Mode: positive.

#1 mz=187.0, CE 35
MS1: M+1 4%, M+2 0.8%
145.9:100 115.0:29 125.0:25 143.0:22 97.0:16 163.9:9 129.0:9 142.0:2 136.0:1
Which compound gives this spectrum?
Reads as inorganic or metal-containing ion. This scan alone may not settle the call. RT = 0.1 min

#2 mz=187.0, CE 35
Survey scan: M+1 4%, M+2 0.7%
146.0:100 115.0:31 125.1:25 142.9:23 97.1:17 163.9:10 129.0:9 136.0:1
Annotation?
Reads as inorganic or metal-containing ion. This scan alone may not settle the call. RT = 0.6 min

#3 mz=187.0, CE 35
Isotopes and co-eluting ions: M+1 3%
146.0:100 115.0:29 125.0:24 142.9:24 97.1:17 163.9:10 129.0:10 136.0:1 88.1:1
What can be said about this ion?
Reads as inorganic or metal-containing ion. This scan alone may not settle the call. RT = 0.2 min

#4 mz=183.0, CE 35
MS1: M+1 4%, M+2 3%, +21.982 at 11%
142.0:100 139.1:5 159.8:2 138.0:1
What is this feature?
Reads as inorganic or metal-containing ion. RT = 0.6 min

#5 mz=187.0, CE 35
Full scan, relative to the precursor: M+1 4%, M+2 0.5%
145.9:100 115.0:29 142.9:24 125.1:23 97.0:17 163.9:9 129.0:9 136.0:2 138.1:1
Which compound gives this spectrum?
Reads as inorganic or metal-containing ion. This scan alone may not settle the call. RT = 0.0 min

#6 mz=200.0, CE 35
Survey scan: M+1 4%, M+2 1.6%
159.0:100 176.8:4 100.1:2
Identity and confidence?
Reads as inorganic or metal-containing ion. This scan alone may not settle the call. RT = 0.3 min

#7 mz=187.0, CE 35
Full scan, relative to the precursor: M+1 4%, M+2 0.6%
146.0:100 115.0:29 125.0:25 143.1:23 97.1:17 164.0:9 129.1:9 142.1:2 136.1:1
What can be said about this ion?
Reads as inorganic or metal-containing ion. This scan alone may not settle the call. RT = 0.1 min

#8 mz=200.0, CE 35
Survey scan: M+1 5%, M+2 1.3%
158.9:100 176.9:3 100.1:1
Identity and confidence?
Reads as inorganic or metal-containing ion. This scan alone may not settle the call. RT = 0.3 min

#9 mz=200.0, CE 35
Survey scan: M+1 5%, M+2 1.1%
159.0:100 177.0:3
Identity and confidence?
Reads as inorganic or metal-containing ion. This scan alone may not settle the call. RT = 0.4 min

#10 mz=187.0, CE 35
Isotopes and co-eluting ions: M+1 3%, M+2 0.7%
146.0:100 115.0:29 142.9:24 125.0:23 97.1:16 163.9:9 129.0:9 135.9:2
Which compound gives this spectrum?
Reads as inorganic or metal-containing ion. RT = 0.6 min

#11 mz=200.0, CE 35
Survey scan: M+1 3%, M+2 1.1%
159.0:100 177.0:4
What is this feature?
Reads as inorganic or metal-containing ion. This scan alone may not settle the call. RT = 0.3 min

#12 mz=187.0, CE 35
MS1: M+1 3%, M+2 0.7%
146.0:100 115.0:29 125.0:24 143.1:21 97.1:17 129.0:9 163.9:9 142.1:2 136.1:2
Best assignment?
Reads as inorganic or metal-containing ion. This scan alone may not settle the call. RT = 0.1 min

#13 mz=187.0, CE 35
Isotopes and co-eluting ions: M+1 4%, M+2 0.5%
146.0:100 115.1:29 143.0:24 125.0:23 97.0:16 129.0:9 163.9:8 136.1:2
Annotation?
Reads as inorganic or metal-containing ion. This scan alone may not settle the call. RT = 0.2 min

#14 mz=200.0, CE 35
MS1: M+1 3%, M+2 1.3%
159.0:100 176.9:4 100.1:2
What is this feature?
Reads as inorganic or metal-containing ion. This scan alone may not settle the call. RT = 0.1 min

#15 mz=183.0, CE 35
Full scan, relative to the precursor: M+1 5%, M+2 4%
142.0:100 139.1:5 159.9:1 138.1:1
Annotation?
Reads as inorganic or metal-containing ion. RT = 0.1 min

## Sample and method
Listed for the study as a whole: Physcomitrium patens, blank sample
Instrument: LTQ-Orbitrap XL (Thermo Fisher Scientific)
Sample metadata: organism: Physcomitrium patens; treatment: control; tissue: gametophore; strain: Gransden
Project: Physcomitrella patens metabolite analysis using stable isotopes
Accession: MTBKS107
